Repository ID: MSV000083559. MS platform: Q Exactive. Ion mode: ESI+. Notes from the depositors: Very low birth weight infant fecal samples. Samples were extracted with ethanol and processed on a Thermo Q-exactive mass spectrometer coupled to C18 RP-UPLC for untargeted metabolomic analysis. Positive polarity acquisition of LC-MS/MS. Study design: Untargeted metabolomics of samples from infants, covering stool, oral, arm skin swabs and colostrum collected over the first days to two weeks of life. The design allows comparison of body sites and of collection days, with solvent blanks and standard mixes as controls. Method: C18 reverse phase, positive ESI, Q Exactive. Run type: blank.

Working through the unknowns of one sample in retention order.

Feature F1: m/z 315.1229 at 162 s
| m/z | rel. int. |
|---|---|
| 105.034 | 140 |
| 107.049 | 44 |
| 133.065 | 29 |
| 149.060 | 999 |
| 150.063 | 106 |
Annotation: [M+H]+ of C18H18O5, probably Diethylene glycol dibenzoate, O=C(OCCOCCOC(=O)c1ccccc1)c1ccccc1. Confidence 0.84.
Ranked candidates for C18H18O5 [M+H]+: Diethylene glycol dibenzoate, O=C(OCCOCCOC(=O)c1ccccc1)c1ccccc1 (0.84); other (0.16)
Annotated peaks: m/z 105.034 C7H5O+ benzoyl; m/z 107.049 C7H7O+ (piece *C(=O)c1ccccc1); m/z 149.060 C9H9O2+ (piece *CCOC(=O)c1ccccc1)

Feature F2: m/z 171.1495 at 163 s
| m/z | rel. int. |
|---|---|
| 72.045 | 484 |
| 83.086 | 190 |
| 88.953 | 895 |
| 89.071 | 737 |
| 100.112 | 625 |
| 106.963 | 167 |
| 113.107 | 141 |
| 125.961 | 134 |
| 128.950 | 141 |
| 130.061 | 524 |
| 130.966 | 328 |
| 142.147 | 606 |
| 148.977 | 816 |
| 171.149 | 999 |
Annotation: C9H19N2O+; most likely C9H18N2O as [M+H]+. No structure assigned.

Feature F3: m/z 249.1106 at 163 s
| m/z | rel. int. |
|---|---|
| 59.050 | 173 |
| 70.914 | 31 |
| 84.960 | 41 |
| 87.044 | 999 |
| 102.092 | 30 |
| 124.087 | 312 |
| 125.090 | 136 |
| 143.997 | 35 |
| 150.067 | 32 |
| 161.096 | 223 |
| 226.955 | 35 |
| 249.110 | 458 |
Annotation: Ion formula probably C12H18NaO4+. A better scan would help confirm this. Confidence 0.80.
Annotated peaks: m/z 59.050 C3H7O+ (loss of C9H11NaO3); m/z 87.044 C4H7O2+ (loss of C8H11NaO2); m/z 161.096 C11H13O+ (loss of CH5NaO3); m/z 249.110 C12H18NaO4+ precursor

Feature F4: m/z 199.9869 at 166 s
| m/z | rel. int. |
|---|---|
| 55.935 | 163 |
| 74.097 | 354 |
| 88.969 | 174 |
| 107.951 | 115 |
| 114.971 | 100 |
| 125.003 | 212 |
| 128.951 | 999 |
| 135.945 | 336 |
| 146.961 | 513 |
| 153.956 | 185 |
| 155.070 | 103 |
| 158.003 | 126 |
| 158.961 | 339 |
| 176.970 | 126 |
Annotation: Likely inorganic or metal-containing ion. Confidence 0.80.

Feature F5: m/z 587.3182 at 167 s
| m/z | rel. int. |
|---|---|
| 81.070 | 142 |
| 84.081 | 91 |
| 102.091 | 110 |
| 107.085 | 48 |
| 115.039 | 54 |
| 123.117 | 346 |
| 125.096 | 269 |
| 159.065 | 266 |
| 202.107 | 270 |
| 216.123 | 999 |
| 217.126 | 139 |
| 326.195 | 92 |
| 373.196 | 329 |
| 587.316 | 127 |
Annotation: By mass alone: 123.117 C9H15+, 115.039 C5H7O3+, 84.081 C5H10N+, 81.070 C6H9+.

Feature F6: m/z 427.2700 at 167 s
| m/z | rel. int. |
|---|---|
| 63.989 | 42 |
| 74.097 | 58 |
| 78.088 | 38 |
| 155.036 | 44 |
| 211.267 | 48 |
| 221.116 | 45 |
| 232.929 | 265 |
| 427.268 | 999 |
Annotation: Ion formula probably C21H40NaO7+. Another ion of the same compound would help confirm this.

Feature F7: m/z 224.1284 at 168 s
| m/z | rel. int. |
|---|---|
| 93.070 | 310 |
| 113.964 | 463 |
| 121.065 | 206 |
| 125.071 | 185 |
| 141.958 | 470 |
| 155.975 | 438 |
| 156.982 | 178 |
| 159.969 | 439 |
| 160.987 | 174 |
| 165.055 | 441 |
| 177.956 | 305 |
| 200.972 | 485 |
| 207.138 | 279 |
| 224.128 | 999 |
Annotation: Ion formula probably C12H18NO3+. Some main peaks are unassigned, so the spectrum may be mixed.

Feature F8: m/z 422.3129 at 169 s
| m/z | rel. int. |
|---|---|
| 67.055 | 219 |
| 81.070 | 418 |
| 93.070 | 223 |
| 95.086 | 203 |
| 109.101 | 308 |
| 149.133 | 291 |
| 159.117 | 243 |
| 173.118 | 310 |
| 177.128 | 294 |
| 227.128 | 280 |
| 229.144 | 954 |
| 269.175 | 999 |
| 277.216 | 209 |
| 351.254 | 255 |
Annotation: Ion formula C21H44NO7+; adduct and structure open. Confidence 0.97.
Annotated peaks: m/z 67.055 C5H7+; m/z 81.070 C6H9+; m/z 93.070 C7H9+; m/z 95.086 C7H11+; m/z 109.101 C8H13+; m/z 149.133 C11H17+; m/z 159.117 C12H15+; m/z 173.118 C9H17O3+; m/z 177.128 C12H17O+; m/z 227.128 C12H19O4+ (loss of C9H25NO3); m/z 229.144 C12H21O4+ (loss of C9H23NO3); m/z 277.216 C18H29O2+ (loss of C3H15NO5); m/z 351.254 C21H35O4+ (loss of H9NO3)

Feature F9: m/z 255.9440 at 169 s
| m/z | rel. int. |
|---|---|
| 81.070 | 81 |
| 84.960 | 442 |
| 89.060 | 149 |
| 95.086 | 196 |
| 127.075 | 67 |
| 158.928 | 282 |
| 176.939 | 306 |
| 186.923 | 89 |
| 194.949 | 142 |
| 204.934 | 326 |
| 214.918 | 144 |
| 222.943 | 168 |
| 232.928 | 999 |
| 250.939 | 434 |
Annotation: Likely inorganic or metal-containing ion. Confidence 0.80.

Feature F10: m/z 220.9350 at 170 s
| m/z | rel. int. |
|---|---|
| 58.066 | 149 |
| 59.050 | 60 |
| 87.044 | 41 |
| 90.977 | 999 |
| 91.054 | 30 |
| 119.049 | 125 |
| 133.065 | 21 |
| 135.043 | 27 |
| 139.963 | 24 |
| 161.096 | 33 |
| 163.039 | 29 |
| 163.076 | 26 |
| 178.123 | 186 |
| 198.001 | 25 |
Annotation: Not annotated.

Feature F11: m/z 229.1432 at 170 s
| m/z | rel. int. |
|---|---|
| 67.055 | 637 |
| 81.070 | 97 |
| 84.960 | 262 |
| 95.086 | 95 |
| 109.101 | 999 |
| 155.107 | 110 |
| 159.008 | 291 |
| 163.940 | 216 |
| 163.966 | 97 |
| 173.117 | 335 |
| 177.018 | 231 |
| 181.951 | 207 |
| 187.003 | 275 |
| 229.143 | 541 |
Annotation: C12H21O4+; most likely C12H20O4 as [M+H]+. No structure assigned. Confidence 0.86.
Annotated peaks: m/z 67.055 C5H7+ (loss of C7H14O4); m/z 81.070 C6H9+ (loss of C6H12O4); m/z 95.086 C7H11+ (loss of C5H10O4); m/z 109.101 C8H13+ (loss of C4H8O4); m/z 155.107 C9H15O2+ (loss of C3H6O2); m/z 173.117 C9H17O3+ (loss of C3H4O); m/z 229.143 C12H21O4+ precursor

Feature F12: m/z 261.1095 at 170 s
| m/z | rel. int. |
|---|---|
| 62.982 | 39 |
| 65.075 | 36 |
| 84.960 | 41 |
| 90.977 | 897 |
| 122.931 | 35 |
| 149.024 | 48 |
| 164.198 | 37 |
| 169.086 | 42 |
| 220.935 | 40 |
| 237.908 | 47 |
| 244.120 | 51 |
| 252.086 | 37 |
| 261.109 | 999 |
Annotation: Ion formula C13H18NaO4+; adduct and structure open. Another ion of the same compound would help confirm this.

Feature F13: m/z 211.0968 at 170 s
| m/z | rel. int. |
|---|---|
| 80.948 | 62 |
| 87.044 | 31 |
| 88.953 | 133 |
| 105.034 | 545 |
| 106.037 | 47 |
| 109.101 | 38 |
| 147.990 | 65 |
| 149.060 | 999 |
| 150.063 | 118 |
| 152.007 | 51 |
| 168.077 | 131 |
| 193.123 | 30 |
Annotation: [M+H]+ of C11H14O4; best candidate, uncertain: 2-(2-Hydroxyethoxy)ethyl benzoate, O=C(OCCOCCO)c1ccccc1. Confidence 0.56.
Ranked candidates for C11H14O4 [M+H]+: 2-(2-Hydroxyethoxy)ethyl benzoate, O=C(OCCOCCO)c1ccccc1 (0.56); other (0.44)
Annotated peaks: m/z 105.034 C7H5O+ (loss of C4H10O3); m/z 149.060 C9H9O2+ (loss of C2H6O2)

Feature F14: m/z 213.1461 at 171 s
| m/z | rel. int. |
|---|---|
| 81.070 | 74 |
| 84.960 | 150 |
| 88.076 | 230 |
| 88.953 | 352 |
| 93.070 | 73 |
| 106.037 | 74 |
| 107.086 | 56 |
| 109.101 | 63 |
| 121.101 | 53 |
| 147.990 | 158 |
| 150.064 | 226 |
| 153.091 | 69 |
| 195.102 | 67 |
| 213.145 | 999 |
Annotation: Ion formula probably C10H22NaO3+. Another ion of the same compound would help confirm this.

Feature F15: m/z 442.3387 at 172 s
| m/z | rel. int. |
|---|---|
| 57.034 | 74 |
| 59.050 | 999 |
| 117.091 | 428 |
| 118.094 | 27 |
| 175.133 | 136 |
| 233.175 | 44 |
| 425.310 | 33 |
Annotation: [M+NH4]+ of C21H44O8, probably PPG (7), CC(O)COC(C)COC(C)COC(C)COC(C)COC(C)COC(C)CO. Confidence 0.86.
Ranked candidates for C21H44O8 [M+NH4]+: PPG (7), CC(O)COC(C)COC(C)COC(C)COC(C)COC(C)COC(C)CO (0.86); CC(O)COCC(C)OCC(C)OCC(C)OCC(C)OCC(C)OCC(C)O (0.03); other (0.11)
Annotated peaks: m/z 57.034 C3H5O+; m/z 59.050 C3H7O+; m/z 117.091 C6H13O2+; m/z 175.133 C9H19O3+; m/z 233.175 C12H25O4+

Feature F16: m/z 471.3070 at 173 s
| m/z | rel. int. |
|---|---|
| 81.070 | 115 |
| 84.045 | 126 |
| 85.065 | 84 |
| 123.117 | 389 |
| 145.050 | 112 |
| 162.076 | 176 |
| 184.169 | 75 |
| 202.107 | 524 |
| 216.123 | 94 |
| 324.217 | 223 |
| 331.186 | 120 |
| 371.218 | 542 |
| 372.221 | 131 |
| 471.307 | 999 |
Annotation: Ion formula probably C24H43N2O7+. Confidence 0.78.
Annotated peaks: m/z 81.070 C6H9+; m/z 84.045 C4H6NO+; m/z 85.065 C5H9O+; m/z 123.117 C9H15+; m/z 145.050 C6H9O4+; m/z 162.076 C6H12NO4+; m/z 184.169 C11H22NO+; m/z 202.107 C9H16NO4+; m/z 216.123 C10H18NO4+; m/z 324.217 C18H30NO4+ (loss of C6H13NO3); m/z 331.186 C15H27N2O6+ (loss of C9H16O); m/z 371.218 C18H31N2O6+ (loss of C6H12O); m/z 471.307 C24H43N2O7+ precursor

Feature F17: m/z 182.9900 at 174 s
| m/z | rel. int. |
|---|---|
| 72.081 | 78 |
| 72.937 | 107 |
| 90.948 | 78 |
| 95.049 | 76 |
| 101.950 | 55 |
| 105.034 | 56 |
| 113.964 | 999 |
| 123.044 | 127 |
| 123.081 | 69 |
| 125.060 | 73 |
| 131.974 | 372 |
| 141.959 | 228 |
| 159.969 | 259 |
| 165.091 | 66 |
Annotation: Likely inorganic or metal-containing ion. A better scan would help confirm this. Confidence 0.78.

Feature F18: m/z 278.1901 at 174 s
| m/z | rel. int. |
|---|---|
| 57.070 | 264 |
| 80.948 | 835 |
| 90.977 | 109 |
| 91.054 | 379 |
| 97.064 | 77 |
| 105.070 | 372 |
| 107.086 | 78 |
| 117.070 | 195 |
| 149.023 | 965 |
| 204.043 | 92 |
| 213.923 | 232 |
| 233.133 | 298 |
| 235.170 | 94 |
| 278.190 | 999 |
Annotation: Ion formula C20H24N+; adduct and structure open.

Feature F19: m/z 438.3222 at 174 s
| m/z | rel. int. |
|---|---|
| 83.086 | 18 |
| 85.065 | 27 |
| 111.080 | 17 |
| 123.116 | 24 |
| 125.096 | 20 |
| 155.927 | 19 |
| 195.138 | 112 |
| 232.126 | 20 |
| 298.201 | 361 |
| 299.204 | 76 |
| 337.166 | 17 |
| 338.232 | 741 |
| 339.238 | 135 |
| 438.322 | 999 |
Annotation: Tentative formulas, best first: C25H44NO5+, score 0.64. Under C25H44NO5+: assigned ions: 338.232 C19H32NO4+, 298.201 C16H28NO4+, 195.138 C12H19O2+.

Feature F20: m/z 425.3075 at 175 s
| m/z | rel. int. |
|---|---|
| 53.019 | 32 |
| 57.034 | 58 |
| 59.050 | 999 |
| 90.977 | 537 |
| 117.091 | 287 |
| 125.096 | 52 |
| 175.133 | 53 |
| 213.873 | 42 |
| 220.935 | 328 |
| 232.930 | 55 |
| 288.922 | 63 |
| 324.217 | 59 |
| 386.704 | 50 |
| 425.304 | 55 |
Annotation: [M+H]+ of C21H44O8, probably PPG (7), CC(O)COC(C)COC(C)COC(C)COC(C)COC(C)COC(C)CO. Confidence 0.73.
Ranked candidates for C21H44O8 [M+H]+: PPG (7), CC(O)COC(C)COC(C)COC(C)COC(C)COC(C)COC(C)CO (0.73); other (0.27)
Annotated peaks: m/z 57.034 C3H5O+; m/z 59.050 C3H7O+; m/z 117.091 C6H13O2+; m/z 125.096 C8H13O+; m/z 175.133 C9H19O3+

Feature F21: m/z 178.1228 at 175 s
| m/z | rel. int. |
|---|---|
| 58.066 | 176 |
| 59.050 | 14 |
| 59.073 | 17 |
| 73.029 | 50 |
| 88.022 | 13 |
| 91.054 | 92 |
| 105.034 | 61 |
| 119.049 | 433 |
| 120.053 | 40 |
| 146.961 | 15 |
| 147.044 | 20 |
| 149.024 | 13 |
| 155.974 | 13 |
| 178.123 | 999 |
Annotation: C11H16NO+; most likely C11H16NO as [M]+. No structure assigned. Confidence 0.83.
Ranked candidates for C11H16NO [M]+: trimethyl(phenacyl)azanium, C[N+](C)(C)CC(=O)c1ccccc1 (0.52); other (0.48)
Annotated peaks: m/z 58.066 C3H8N+ (loss of C8H8O); m/z 91.054 C7H7+ (loss of C4H9NO); m/z 105.034 C7H5O+ (loss of C4H11N); m/z 119.049 C8H7O+ (loss of C3H9N); m/z 178.123 C11H16NO+ precursor

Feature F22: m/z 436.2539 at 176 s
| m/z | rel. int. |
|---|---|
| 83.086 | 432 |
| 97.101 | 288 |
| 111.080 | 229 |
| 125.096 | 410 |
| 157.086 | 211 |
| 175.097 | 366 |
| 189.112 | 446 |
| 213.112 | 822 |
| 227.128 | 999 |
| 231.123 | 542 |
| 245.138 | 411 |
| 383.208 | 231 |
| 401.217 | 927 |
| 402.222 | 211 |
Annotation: Ion formula probably C20H38NO9+.
Annotated peaks: m/z 83.086 C6H11+; m/z 97.101 C7H13+; m/z 111.080 C7H11O+; m/z 125.096 C8H13O+; m/z 157.086 C8H13O3+; m/z 175.097 C8H15O4+; m/z 189.112 C9H17O4+; m/z 213.112 C11H17O4+; m/z 227.128 C12H19O4+; m/z 231.123 C11H19O5+; m/z 245.138 C12H21O5+ (loss of C8H17NO4); m/z 383.208 C20H31O7+ (loss of 2 H2O + NH3); m/z 401.217 C20H33O8+ (loss of H2O + NH3)

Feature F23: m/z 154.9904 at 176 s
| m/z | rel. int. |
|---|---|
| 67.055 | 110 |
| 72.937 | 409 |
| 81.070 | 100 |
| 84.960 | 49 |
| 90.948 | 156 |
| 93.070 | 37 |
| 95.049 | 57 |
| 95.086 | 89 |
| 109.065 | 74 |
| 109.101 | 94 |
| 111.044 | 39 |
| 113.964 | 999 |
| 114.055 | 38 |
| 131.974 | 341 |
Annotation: Likely iron adduct ion: FeC4H7N2O+. Confidence 0.96.

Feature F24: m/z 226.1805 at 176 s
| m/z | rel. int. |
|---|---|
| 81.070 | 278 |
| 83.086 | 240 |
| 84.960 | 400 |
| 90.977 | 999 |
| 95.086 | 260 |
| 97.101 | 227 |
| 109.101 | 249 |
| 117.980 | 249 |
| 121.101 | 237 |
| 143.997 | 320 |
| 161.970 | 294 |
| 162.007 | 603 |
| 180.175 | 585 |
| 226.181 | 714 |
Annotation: Ion formula probably C13H24NO2+. A better scan would help confirm this. Confidence 0.86.
Annotated peaks: m/z 81.070 C6H9+ (loss of C7H15NO2); m/z 83.086 C6H11+ (loss of C7H13NO2); m/z 95.086 C7H11+ (loss of C6H13NO2); m/z 97.101 C7H13+ (loss of C6H11NO2); m/z 109.101 C8H13+ (loss of C5H11NO2); m/z 121.101 C9H13+ (loss of C4H11NO2); m/z 180.175 C12H22N+ (loss of CH2O2); m/z 226.181 C13H24NO2+ precursor

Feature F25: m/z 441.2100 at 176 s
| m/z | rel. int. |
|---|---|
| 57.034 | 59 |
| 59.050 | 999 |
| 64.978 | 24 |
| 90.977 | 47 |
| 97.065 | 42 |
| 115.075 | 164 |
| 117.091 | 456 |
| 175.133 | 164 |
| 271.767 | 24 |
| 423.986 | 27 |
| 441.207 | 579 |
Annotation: C20H34NaO9+; most likely C20H34O9 as [M+Na]+. No structure assigned. Confidence 0.86.
Annotated peaks: m/z 57.034 C3H5O+; m/z 59.050 C3H7O+; m/z 97.065 C6H9O+; m/z 115.075 C6H11O2+; m/z 117.091 C6H13O2+; m/z 175.133 C9H19O3+; m/z 441.207 C20H34NaO9+ precursor

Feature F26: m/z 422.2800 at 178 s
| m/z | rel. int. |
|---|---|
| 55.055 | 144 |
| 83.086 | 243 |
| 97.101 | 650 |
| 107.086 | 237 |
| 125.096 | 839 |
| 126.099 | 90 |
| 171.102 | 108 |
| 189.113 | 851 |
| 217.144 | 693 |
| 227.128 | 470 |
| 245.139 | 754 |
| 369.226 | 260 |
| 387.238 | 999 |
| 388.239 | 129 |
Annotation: By mass alone: 107.086 C8H11+, 97.101 C7H13+, 83.086 C6H11+, 55.055 C4H7+.

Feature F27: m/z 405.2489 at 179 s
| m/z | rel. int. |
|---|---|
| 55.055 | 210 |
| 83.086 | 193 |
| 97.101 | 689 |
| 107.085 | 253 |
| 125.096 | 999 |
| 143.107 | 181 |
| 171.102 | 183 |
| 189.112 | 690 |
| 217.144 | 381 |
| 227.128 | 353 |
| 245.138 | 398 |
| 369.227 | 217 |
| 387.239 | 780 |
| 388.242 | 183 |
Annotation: Ion formula probably C20H37O8+.
Annotated peaks: m/z 55.055 C4H7+; m/z 83.086 C6H11+; m/z 97.101 C7H13+; m/z 107.085 C8H11+; m/z 125.096 C8H13O+; m/z 143.107 C8H15O2+; m/z 171.102 C9H15O3+; m/z 189.112 C9H17O4+; m/z 217.144 C11H21O4+ (loss of C9H16O4); m/z 227.128 C12H19O4+ (loss of C8H18O4); m/z 245.138 C12H21O5+ (loss of C8H16O3); m/z 369.227 C20H33O6+ (loss of 2 H2O); m/z 387.239 C20H35O7+ (loss of H2O)

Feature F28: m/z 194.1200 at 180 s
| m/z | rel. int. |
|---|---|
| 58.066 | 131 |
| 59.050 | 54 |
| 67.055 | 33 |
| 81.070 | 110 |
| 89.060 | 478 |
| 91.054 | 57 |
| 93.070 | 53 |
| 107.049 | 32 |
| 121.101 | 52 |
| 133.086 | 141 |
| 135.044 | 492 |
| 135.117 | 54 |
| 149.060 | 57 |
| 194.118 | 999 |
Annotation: By mass alone: 89.060 C4H9O2+, 59.050 C3H7O+, 58.066 C3H8N+. Commonly read as 89.060 (polyethylene glycol unit), though other structures fit.

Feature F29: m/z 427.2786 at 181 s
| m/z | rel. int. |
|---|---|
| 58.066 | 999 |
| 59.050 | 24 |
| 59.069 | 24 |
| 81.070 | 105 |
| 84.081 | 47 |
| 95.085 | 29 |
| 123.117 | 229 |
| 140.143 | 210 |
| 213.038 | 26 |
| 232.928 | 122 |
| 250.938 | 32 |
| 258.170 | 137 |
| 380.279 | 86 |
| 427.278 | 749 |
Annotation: C22H39N2O6+; most likely C22H38N2O6 as [M+H]+. No structure assigned. Confidence 0.76.
Annotated peaks: m/z 58.066 C3H8N+; m/z 81.070 C6H9+; m/z 84.081 C5H10N+; m/z 123.117 C9H15+; m/z 140.143 C9H18N+; m/z 258.170 C13H24NO4+ (loss of C9H15NO2); m/z 427.278 C22H39N2O6+ precursor
